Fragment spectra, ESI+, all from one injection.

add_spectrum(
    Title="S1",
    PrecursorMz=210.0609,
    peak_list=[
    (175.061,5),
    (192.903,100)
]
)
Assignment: Best ion formula, uncertain: C6H12NO7+. This ion alone may not settle the call. Some main peaks are unassigned, so the spectrum may be mixed. RT = 486 s Energy setting: 35.

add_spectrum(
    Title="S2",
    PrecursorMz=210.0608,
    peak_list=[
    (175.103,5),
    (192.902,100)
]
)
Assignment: Best ion formula, uncertain: C6H12NO7+. This ion alone may not settle the call. Some main peaks are unassigned, so the spectrum may be mixed. RT = 487 s Energy setting: 35.

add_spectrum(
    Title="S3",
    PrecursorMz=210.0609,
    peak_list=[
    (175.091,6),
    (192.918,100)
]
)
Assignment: Best ion formula, uncertain: C6H12NO7+. This ion alone may not settle the call. Some main peaks are unassigned, so the spectrum may be mixed. RT = 489 s Energy setting: 35.

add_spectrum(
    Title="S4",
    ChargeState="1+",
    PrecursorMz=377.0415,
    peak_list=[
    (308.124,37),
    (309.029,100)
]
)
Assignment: Likely inorganic or metal-containing ion. A better scan would help confirm this. RT = 594 s Energy setting: 35.

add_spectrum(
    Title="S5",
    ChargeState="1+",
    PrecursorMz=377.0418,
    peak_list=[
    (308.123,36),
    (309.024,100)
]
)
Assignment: Likely inorganic or metal-containing ion. A better scan would help confirm this. RT = 596 s Energy setting: 35.

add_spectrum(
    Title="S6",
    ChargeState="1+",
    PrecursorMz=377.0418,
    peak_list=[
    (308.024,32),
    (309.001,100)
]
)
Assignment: Likely inorganic or metal-containing ion. A better scan would help confirm this. RT = 597 s Energy setting: 35.

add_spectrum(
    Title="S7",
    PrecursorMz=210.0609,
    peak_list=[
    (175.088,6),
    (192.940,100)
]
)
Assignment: Best ion formula, uncertain: C6H12NO7+. This ion alone may not settle the call. Some main peaks are unassigned, so the spectrum may be mixed. RT = 492 s Energy setting: 35.

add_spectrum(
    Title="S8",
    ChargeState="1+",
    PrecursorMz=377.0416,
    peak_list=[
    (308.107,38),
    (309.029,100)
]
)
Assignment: Likely inorganic or metal-containing ion. A better scan would help confirm this. RT = 585 s Energy setting: 35.

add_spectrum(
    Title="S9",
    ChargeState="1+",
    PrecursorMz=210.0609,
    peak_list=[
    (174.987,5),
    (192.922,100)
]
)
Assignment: Best ion formula, uncertain: C6H12NO7+. This ion alone may not settle the call. Some main peaks are unassigned, so the spectrum may be mixed. RT = 503 s Energy setting: 35.

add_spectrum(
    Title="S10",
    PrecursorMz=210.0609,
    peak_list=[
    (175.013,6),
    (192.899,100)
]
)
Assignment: Best ion formula, uncertain: C6H12NO7+. This ion alone may not settle the call. Some main peaks are unassigned, so the spectrum may be mixed. RT = 499 s Energy setting: 35.

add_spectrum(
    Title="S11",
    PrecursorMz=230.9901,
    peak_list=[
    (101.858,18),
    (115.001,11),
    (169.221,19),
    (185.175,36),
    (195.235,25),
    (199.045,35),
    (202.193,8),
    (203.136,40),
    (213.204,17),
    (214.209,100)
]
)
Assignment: Best ion formula, uncertain: C6H8KO7+. This ion alone may not settle the call. Some main peaks are unassigned, so the spectrum may be mixed. RT = 504 s Energy setting: 35.

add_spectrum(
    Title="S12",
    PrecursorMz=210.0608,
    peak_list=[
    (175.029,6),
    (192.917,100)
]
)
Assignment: Best ion formula, uncertain: C6H12NO7+. This ion alone may not settle the call. Some main peaks are unassigned, so the spectrum may be mixed. RT = 505 s Energy setting: 35.

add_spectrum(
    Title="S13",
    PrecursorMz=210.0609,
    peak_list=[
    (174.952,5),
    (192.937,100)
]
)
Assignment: Best ion formula, uncertain: C6H12NO7+. This ion alone may not settle the call. Some main peaks are unassigned, so the spectrum may be mixed. RT = 494 s Energy setting: 35.

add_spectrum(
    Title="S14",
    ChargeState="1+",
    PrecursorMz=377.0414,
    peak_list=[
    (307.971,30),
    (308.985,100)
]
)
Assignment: Likely inorganic or metal-containing ion. A better scan would help confirm this. RT = 592 s Energy setting: 35.

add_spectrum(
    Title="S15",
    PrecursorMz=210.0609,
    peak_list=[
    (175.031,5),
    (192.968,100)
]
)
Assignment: Best ion formula, uncertain: C6H12NO7+. This ion alone may not settle the call. Some main peaks are unassigned, so the spectrum may be mixed. RT = 501 s Energy setting: 35.

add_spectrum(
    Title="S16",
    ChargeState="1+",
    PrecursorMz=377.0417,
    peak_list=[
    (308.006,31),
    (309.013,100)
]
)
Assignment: Likely inorganic or metal-containing ion. A better scan would help confirm this. RT = 599 s Energy setting: 35.

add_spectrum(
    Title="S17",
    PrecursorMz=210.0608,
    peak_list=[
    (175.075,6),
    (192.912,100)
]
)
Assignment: Best ion formula, uncertain: C6H12NO7+. This ion alone may not settle the call. Some main peaks are unassigned, so the spectrum may be mixed. RT = 498 s Energy setting: 35.

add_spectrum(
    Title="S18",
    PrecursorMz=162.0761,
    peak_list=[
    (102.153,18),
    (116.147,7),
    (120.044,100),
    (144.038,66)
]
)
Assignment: Best ion formula, uncertain: C6H12NO4+. A better scan would help confirm this. Some main peaks are unassigned, so the spectrum may be mixed. RT = 545 s Energy setting: 35.

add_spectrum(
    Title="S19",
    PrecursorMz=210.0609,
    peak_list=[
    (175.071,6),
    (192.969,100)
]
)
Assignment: Best ion formula, uncertain: C6H12NO7+. This ion alone may not settle the call. Some main peaks are unassigned, so the spectrum may be mixed. RT = 491 s Energy setting: 35.

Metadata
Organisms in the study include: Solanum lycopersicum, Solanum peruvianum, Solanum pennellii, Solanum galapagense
Mass spectrometer: LTQ-FT (Thermo Fisher Scientific)
Sample: organism: Solanum pennellii; tissue: fruit; cultivar: LA0716
Project: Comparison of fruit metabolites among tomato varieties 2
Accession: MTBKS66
